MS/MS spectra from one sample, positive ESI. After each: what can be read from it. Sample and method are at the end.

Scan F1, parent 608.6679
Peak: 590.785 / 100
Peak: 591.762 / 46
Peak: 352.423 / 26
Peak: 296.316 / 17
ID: Best ion formula, uncertain: C41H86NO+. RT = 1646 s

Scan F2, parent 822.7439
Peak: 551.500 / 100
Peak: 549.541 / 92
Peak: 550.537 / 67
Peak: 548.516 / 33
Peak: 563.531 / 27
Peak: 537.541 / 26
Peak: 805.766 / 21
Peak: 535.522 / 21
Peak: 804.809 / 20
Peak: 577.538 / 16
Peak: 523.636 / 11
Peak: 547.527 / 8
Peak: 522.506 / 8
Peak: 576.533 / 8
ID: Best ion formula, uncertain: C51H98NO6+. The selected precursor is its M+2 isotope peak. RT = 1654 s

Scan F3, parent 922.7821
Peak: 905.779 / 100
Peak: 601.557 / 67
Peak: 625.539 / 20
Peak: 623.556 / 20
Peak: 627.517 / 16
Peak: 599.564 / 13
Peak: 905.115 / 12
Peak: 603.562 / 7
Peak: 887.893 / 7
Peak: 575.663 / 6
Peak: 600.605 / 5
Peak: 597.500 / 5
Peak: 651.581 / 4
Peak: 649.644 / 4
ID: Best ion formula, uncertain: C59H104NO6+. (p = 0.88). RT = 1641 s.
Assigned peaks: 599.564 C40H73NO2+•; 600.605 C41H78NO+; 601.557 C43H71N+•; 625.539 C38H73O6+; 905.779 C59H103NO5+•

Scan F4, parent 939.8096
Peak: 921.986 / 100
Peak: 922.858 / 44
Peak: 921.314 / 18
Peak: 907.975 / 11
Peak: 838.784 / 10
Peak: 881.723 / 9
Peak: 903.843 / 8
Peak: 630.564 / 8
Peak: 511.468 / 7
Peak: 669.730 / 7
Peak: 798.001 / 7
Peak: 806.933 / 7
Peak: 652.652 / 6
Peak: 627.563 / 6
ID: Best ion formula, uncertain: C59H107N2O6+. Another ion of the same compound would help confirm this. RT = 1654 s

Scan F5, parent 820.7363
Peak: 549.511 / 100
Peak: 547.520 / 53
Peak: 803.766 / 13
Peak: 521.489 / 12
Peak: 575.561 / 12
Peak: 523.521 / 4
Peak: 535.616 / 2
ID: Best ion formula, uncertain: C51H98NO6+. (p = 0.86). RT = 1652 s.
Assigned peaks: 521.489 C34H65O3+

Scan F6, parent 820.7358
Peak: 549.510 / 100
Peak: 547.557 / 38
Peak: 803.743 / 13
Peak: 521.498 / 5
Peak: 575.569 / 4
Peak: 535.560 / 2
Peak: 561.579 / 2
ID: Best ion formula, uncertain: C51H98NO6+. This scan alone may not settle the call. (p = 0.79). RT = 1642 s

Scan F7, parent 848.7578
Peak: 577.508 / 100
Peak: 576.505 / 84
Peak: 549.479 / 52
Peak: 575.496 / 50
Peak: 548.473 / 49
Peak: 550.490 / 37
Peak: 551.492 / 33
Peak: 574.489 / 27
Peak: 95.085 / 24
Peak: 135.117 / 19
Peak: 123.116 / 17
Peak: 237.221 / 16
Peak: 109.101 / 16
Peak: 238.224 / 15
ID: Best ion formula, uncertain: C53H100NO6+. The selected precursor is its M+2 isotope peak. RT = 1650 s

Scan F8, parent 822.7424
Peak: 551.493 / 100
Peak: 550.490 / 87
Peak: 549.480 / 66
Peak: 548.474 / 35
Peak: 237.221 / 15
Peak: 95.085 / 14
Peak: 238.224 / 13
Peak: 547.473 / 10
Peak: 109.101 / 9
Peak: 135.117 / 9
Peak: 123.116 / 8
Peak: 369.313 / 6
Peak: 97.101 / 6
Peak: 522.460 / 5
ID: Best ion formula, uncertain: C51H98NO6+. The selected precursor is its M+2 isotope peak. RT = 1642 s

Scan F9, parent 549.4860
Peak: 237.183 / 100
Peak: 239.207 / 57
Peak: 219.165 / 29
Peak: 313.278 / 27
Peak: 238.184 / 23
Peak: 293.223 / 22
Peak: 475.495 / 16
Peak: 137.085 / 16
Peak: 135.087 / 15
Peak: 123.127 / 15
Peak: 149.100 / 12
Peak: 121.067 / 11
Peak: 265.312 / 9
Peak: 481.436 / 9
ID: Ion formula C35H65O4+; adduct and structure open. This scan alone may not settle the call. RT = 1645 s

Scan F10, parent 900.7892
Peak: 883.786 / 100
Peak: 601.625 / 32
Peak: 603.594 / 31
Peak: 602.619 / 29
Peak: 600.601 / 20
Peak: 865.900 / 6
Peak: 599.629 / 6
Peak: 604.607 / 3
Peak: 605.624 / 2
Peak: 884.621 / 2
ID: Ion formula C57H104NO6+; adduct and structure open. The selected precursor is its M+2 isotope peak. RT = 1652 s

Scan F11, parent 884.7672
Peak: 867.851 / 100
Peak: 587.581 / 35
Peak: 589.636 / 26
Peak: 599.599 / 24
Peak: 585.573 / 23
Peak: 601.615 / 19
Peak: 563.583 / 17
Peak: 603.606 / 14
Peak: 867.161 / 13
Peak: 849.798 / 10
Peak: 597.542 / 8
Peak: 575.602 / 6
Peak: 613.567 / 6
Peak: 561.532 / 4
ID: Best ion formula, uncertain: C56H102NO6+. RT = 1645 s

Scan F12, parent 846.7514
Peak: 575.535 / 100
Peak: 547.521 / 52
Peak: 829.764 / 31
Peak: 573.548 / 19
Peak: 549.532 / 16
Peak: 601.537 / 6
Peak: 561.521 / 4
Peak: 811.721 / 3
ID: Best ion formula, uncertain: C53H100NO6+. RT = 1648 s

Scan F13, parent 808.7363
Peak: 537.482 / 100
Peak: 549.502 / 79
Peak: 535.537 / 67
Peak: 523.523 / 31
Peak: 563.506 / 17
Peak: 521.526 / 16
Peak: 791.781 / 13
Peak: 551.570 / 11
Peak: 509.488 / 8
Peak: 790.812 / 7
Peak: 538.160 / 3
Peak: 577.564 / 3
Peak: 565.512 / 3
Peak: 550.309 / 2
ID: Best ion formula, uncertain: C50H98NO6+. Some main peaks are unassigned, so the spectrum may be mixed. RT = 1649 s

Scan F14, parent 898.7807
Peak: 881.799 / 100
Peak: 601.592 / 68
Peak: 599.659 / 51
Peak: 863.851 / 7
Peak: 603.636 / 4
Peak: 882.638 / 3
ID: Ion formula C57H104NO6+; adduct and structure open. This scan alone may not settle the call. RT = 1650 s

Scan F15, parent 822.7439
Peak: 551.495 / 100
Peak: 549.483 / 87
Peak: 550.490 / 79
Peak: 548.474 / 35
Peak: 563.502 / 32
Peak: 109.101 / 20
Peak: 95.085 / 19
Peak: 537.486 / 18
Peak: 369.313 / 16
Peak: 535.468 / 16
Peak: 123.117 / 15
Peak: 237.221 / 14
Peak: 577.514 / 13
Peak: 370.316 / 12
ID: Best ion formula, uncertain: C51H98NO6+. The selected precursor is its M+2 isotope peak. RT = 1654 s

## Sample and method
Source given for the study: soil microbial community
MS platform: LTQ Orbitrap Velos Pro
Treatment: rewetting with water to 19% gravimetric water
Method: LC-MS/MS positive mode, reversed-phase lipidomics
Material: arid grassland soil
Time: 10 min after wet-up
Title: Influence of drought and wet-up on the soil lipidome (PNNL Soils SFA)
